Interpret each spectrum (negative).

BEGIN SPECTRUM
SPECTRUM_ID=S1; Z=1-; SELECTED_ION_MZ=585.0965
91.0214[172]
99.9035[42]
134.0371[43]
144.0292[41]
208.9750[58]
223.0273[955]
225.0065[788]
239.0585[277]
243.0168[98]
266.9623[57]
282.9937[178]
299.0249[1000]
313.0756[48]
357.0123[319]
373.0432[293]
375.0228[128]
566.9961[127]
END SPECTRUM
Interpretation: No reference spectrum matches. Formula candidates: C24H25O15S- 0.22; C22H25N4O11S2- 0.16. RT = 2.1 min Collision energy 35.

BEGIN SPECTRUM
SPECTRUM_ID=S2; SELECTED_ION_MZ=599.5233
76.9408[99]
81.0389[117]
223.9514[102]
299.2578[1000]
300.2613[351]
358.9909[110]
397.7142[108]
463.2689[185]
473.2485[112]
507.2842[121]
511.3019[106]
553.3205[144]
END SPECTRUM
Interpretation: Ion formula C36H71O6-; adduct and structure open. This scan alone may not settle the call. Some main peaks are unassigned, so the spectrum may be mixed. The spectrum may be mixed. RT = 2.2 min Collision energy 35.

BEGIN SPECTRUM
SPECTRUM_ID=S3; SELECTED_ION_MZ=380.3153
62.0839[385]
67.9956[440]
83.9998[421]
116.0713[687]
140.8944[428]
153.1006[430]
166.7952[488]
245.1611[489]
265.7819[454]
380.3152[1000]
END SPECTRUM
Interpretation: Ion formula C23H42NO3-; adduct and structure open. This scan alone may not settle the call. Some main peaks are unassigned, so the spectrum may be mixed. The spectrum may be mixed. RT = 2.3 min Collision energy 35.

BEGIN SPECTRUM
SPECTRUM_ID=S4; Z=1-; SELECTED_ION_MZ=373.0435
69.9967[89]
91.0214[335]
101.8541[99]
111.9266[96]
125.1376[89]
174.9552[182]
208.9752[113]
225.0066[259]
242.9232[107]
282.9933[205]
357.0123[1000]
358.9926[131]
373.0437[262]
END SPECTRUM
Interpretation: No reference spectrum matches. Formula candidates: C12H13N4O8S- 0.12. RT = 2.2 min Collision energy 35.

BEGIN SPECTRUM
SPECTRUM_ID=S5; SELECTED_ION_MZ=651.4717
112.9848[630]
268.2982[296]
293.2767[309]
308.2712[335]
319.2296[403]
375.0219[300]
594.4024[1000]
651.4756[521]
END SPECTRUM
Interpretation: A weak lead: SM 27:0;O2, C32H67N2O6P, [M+HCOO]-. This scan alone may not settle the call. Estimated probability 0.69. The spectrum may be mixed. RT = 2.2 min Collision energy 35.

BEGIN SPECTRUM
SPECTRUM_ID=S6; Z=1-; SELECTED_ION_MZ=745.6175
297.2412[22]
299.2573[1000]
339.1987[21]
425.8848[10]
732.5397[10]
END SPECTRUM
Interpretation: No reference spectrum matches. Formula candidates: C43H85O9- 0.72; C42H86N2O6P- 0.10. RT = 2.0 min Collision energy 35.

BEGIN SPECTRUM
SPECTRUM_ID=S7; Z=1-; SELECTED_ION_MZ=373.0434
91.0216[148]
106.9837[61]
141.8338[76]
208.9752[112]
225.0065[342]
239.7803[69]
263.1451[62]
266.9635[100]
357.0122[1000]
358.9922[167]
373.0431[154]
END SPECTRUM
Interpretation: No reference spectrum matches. Formula candidates: C16H13N4O3S2- 0.31. RT = 2.1 min Collision energy 35.

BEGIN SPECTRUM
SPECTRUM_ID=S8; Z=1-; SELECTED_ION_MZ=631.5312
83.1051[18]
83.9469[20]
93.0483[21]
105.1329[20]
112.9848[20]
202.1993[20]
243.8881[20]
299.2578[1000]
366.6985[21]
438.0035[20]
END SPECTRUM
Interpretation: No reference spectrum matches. Formula candidates: C40H71O5- 0.40. RT = 2.2 min Collision energy 35.

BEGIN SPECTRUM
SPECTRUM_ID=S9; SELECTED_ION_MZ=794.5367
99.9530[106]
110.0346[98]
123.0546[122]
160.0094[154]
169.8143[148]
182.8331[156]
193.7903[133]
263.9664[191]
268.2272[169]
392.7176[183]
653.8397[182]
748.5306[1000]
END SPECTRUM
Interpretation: Ion formula C40H72N7O9-; adduct and structure open. This scan alone may not settle the call. Estimated probability 0.97. The spectrum may be mixed. RT = 2.2 min Collision energy 35.

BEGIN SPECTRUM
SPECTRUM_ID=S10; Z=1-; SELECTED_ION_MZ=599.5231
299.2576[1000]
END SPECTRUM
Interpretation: Ion formula C36H71O6-; adduct and structure open. This scan alone may not settle the call. Estimated probability 0.97. RT = 2.1 min Collision energy 35.

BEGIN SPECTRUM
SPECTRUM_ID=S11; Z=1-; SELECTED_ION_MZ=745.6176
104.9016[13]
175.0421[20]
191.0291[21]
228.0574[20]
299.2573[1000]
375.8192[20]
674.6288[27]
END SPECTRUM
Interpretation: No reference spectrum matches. Formula candidates: C42H86N2O6P- 0.26. RT = 2.2 min Collision energy 35.

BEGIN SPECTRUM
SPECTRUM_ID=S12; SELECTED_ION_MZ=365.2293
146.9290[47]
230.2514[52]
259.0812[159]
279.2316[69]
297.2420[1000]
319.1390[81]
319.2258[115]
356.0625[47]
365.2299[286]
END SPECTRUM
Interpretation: Reads as metal adduct ion. Estimated probability 0.54. RT = 2.0 min Collision energy 35.

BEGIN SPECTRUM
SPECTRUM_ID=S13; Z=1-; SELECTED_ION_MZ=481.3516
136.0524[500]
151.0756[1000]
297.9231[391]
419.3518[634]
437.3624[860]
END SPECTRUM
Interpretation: Ion formula C28H49O6-; adduct and structure open. This scan alone may not settle the call. Estimated probability 0.93. RT = 2.2 min Collision energy 35.

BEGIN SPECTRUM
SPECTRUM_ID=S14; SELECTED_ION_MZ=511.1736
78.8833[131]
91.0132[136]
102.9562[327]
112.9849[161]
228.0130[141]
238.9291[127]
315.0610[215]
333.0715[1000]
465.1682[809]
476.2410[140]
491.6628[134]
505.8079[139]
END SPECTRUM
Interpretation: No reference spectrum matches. Formula candidates: C27H31N2O4S2- 0.12. Mass differences fit CH2O2 to 465.1682. The spectrum may be mixed. RT = 2.3 min Collision energy 35.

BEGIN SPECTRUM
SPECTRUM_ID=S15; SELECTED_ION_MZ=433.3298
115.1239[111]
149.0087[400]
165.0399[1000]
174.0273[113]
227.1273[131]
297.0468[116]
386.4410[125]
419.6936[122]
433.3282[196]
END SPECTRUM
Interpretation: Tentative composition C27H45O4-. This scan alone may not settle the call. Some main peaks are unassigned, so the spectrum may be mixed. The spectrum may be mixed. RT = 2.3 min Collision energy 35.

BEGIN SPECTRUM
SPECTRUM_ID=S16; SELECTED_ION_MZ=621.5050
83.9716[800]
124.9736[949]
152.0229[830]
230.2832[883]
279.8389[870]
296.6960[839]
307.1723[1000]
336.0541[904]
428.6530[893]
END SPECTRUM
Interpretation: Ion formula C36H70NaO6-; adduct and structure open. Another ion of the same compound would help confirm this. Some main peaks are unassigned, so the spectrum may be mixed. RT = 2.2 min Collision energy 35.

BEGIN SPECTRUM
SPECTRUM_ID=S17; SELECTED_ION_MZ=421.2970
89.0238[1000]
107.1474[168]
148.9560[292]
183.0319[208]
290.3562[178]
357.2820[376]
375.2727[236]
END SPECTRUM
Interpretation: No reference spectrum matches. Formula candidates: C22H45O5S- 0.15. Mass differences fit CH2O2 + H2O to 357.2820. RT = 2.3 min Collision energy 35.

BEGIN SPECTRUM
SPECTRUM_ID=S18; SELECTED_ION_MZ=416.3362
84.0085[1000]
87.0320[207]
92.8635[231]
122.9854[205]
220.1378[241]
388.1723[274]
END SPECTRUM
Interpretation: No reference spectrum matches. Formula candidates: C23H46NO5- 0.45. The spectrum may be mixed. RT = 2.2 min Collision energy 35.

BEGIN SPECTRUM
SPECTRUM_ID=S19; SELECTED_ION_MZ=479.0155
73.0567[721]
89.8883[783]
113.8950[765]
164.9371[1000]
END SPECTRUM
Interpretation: Reads as inorganic or metal-containing ion. Estimated probability 0.65. The spectrum may be mixed. RT = 2.2 min Collision energy 35.

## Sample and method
Organism or sample type: Homo sapiens
Acquired on: Obitrap ID-X Tribrid
Clinical group: deceased body donor
Decomposition stage: Skeletonised
Material: tibial bone
Method: HILIC, negative ESI, metabolomics
Time: 790 days post-mortem
Project: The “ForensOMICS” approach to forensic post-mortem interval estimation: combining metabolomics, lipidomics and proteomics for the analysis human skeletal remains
